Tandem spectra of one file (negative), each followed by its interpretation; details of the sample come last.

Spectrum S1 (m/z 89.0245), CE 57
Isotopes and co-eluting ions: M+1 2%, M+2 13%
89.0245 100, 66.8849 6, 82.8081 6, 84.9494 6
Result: Best ion formula, uncertain: C3H5O3-. A better scan would help confirm this. RT = 11.0 min

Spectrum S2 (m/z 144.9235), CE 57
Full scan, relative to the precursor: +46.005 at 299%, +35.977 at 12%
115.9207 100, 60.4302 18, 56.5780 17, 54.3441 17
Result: Reads as inorganic or metal-containing ion. A better scan would help confirm this. (p = 0.78). RT = 11.0 min

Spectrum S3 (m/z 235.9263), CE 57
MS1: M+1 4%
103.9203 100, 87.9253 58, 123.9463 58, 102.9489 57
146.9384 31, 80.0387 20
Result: Reads as inorganic or metal-containing ion. (p = 0.80). RT = 11.0 min

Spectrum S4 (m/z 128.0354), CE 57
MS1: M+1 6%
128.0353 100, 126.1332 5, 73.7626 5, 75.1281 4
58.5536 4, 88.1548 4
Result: Best ion formula, uncertain: C5H6NO3-. A better scan would help confirm this. RT = 11.0 min

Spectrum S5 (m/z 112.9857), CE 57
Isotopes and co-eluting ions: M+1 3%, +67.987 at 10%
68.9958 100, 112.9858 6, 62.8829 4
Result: [M-H]- of C2HF3O2; best candidate, uncertain: Trifluoroacetic acid, O=C(O)C(F)(F)F. A better scan would help confirm this. (p = 0.61). RT = 11.0 min.
Fragment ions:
  68.9958: CF3- (loss of CO2)
  112.9858: C2F3O2- precursor
Ranked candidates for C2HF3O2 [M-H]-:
  Trifluoroacetic acid, O=C(O)C(F)(F)F (0.61)
  2,2-difluoro-2-hydroxyacetyl fluoride, O=C(F)C(O)(F)F (0.06)
  3,3,4-trifluorodioxetane, FC1OOC1(F)F (0.04)
  other (0.29)

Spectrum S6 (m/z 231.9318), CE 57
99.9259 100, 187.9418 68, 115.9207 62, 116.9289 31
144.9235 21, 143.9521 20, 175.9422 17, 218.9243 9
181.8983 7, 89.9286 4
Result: Reads as inorganic or metal-containing ion. (p = 0.80). RT = 11.0 min

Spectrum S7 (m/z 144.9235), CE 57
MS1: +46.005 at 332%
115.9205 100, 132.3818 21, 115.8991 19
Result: Reads as inorganic or metal-containing ion. A better scan would help confirm this. (p = 0.78). RT = 11.1 min

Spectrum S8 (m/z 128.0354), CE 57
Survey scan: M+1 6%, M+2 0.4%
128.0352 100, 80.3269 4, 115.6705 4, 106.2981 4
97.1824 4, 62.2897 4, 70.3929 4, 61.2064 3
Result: Ion formula C5H6NO3-; adduct and structure open. A better scan would help confirm this. RT = 11.1 min

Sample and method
Organism listed for the study: Eggerthella lenta
Instrument: Thermo Q Exactive HF hybrid Orbitrap
This injection: arg group: R; sample: R_2243_TP4i_1; chromatography: HILIC; ACQUITY UPLC BEH Amide (150 x 2.1mm,1.7um); material: Bacterial culture supernatant; time point: TP4
Project: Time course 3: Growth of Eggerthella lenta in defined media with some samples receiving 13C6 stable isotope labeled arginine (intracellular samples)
